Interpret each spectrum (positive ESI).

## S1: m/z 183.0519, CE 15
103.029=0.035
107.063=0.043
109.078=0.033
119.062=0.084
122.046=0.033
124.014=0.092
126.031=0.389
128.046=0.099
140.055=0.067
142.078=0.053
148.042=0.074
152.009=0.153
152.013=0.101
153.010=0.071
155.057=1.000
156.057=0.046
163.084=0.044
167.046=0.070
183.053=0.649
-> Tentatively 1-methyluric acid, Cn1c(=O)[nH]c2[nH]c(=O)[nH]c2c1=O (C6H6N4O3, [M+H]+). This scan alone may not settle the call. Estimated probability 0.57. Elutes at 97 s.
Ranked candidates for C6H6N4O3 [M+H]+: 57% 1-methyluric acid, Cn1c(=O)[nH]c2[nH]c(=O)[nH]c2c1=O; 3% 3-methyluric acid, Cn1c(=O)[nH]c(=O)c2[nH]c(=O)[nH]c21; 40% other
Peak formulas, by exact mass: m/z 124.014 C4H2N3O2+ (C2H5NO lost); m/z 126.031 C4H4N3O2+ (C2H3NO lost); m/z 128.046 C4H6N3O2+ (C2HNO lost); m/z 155.057 C5H7N4O2+ (CO lost); m/z 183.053 C6H7N4O3+ precursor

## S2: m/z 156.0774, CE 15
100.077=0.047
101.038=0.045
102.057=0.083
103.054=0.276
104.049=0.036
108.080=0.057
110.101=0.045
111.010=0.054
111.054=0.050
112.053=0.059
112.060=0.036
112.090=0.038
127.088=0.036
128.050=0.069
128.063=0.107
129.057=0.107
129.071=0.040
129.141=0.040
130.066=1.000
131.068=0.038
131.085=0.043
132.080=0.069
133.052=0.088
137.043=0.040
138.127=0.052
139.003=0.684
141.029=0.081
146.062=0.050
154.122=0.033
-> By mass alone: 103.054 C8H7+. Elutes at 50 s.

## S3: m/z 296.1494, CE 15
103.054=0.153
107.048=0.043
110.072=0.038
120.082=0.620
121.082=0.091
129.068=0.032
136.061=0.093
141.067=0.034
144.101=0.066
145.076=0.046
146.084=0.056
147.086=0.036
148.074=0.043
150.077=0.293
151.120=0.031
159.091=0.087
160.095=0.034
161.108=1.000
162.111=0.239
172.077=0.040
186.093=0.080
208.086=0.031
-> Tentative composition C15H22NO5+. This spectrum alone may not be enough to confirm it. Elutes at 123 s.

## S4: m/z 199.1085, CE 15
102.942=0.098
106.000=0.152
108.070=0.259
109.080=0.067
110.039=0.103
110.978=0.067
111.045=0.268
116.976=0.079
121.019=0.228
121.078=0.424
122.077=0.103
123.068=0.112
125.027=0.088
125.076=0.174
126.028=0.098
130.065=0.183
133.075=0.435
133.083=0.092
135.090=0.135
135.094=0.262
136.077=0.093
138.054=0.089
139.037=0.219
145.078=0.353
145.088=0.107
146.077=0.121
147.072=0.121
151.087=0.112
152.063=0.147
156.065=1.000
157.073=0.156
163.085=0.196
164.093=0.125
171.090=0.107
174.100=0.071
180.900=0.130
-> Tentative composition C9H15N2O3+. This scan alone may not settle the call. Estimated probability 0.82. The spectrum may be mixed. Elutes at 74 s.
Peak formulas, by exact mass: m/z 111.045 C6H7O2+ (C3H8N2O lost); m/z 121.078 C7H9N2+ (C2H6O3 lost); m/z 133.075 C8H9N2+ (CH6O3 lost); m/z 136.077 C8H10NO+ (CH5NO2 lost); m/z 138.054 C7H8NO2+ (C2H7NO lost); m/z 151.087 C8H11N2O+ (CH4O2 lost); m/z 156.065 C7H10NO3+ (C2H5N lost)

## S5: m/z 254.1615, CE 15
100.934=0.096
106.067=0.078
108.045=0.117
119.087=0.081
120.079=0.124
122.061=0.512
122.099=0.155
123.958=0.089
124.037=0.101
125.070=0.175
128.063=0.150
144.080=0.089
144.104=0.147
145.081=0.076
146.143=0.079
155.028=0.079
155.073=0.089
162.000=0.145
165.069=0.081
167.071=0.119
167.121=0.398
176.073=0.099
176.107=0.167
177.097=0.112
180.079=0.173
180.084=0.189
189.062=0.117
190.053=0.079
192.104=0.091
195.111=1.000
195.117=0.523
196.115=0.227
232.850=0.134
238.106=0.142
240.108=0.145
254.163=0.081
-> Ion formula C11H20N5O2+; adduct and structure open. This scan alone may not settle the call. Some main peaks are unassigned, so the spectrum may be mixed. Elutes at 104 s.

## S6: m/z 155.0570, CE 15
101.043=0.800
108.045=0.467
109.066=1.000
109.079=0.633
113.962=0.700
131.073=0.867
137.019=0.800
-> Tentative composition C5H7N4O2+. May be an in-source fragment. Some main peaks are unassigned, so the spectrum may be mixed. Elutes at 101 s.

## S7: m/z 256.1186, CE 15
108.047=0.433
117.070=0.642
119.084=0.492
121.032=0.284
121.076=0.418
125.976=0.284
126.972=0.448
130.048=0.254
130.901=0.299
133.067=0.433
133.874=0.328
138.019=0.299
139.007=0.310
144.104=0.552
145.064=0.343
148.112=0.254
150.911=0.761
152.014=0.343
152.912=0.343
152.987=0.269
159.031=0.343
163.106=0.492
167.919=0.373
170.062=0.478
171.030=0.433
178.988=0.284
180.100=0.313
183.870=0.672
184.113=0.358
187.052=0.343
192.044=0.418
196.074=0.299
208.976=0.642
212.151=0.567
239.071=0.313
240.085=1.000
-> By mass alone: 148.112 C10H14N+, 117.070 C9H9+. Elutes at 81 s.

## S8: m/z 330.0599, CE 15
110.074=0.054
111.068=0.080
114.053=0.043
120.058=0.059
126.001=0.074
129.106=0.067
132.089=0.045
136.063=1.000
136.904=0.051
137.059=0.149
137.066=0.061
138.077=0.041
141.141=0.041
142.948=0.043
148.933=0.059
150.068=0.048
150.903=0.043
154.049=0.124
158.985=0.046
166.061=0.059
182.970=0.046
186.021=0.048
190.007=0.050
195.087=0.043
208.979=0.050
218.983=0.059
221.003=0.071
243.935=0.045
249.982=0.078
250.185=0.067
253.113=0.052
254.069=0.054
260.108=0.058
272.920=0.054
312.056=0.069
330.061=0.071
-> Tentative composition C10H13N5O6P+. Elutes at 98 s.

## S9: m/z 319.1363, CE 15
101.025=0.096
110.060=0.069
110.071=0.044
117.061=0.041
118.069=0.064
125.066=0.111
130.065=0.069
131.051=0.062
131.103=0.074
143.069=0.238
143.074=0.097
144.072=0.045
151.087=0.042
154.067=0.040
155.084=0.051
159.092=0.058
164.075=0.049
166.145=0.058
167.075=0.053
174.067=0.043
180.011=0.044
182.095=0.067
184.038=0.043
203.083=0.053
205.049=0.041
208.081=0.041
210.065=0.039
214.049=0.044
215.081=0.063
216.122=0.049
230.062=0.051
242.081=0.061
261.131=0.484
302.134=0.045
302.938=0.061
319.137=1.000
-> Tentative composition C12H24NaO8+. This scan alone may not settle the call. Elutes at 126 s.

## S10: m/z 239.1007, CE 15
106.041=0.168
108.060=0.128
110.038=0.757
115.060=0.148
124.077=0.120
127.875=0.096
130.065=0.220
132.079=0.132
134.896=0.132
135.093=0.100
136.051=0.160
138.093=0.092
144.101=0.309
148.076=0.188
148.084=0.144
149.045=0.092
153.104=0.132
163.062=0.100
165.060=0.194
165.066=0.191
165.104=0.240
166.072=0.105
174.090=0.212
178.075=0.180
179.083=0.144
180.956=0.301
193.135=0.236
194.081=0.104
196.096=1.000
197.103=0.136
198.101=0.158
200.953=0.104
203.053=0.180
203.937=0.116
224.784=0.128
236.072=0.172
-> Losses from the precursor: HNCO to 196.096, CH3NO to 194.081. By mass alone: 130.065 C9H8N+, 124.077 C7H10NO+. Possible markers: 130.065 (indole methylene). Elutes at 69 s.

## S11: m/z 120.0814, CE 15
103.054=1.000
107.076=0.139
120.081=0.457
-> Ion formula C8H10N+; adduct and structure open. This scan alone may not settle the call. Estimated probability 0.97. Elutes at 85 s.
Peak formulas, by exact mass: m/z 103.054 C8H7+ (NH3 lost); m/z 120.081 C8H10N+ precursor

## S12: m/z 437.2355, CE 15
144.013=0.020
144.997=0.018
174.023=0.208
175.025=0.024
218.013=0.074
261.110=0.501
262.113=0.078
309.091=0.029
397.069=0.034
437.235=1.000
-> Ion formula C18H38NaO10+; adduct and structure open. Another ion of the same compound would help confirm this. Elutes at 142 s.

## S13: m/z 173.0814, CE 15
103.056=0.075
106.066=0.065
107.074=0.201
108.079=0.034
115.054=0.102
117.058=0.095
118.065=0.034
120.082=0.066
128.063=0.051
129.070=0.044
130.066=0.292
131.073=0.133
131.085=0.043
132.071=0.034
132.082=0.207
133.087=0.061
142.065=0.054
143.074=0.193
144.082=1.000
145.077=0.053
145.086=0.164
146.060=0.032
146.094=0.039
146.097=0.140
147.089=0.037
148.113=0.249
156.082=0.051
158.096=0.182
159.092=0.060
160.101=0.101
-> Tentative composition C8H13O4+. May be an in-source fragment. Some main peaks are unassigned, so the spectrum may be mixed. Elutes at 113 s.

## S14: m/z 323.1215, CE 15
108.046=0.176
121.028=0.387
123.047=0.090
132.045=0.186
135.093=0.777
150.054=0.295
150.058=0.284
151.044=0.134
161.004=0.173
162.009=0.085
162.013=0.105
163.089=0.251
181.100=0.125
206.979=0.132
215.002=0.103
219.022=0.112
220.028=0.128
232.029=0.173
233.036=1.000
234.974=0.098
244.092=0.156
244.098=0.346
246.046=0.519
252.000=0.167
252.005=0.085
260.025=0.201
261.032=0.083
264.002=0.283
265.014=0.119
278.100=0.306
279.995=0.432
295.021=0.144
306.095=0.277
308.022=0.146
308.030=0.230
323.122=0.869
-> Tentative composition C13H20N2NaO6+. This spectrum alone may not be enough to confirm it. Some main peaks are unassigned, so the spectrum may be mixed. Elutes at 118 s.

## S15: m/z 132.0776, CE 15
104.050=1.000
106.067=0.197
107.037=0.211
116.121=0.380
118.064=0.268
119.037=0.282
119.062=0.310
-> Tentative composition C4H10N3O2+. This scan alone may not settle the call. Some main peaks are unassigned, so the spectrum may be mixed. Elutes at 50 s.

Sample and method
Mass spectrometer: Waters SYNAPT G2-S
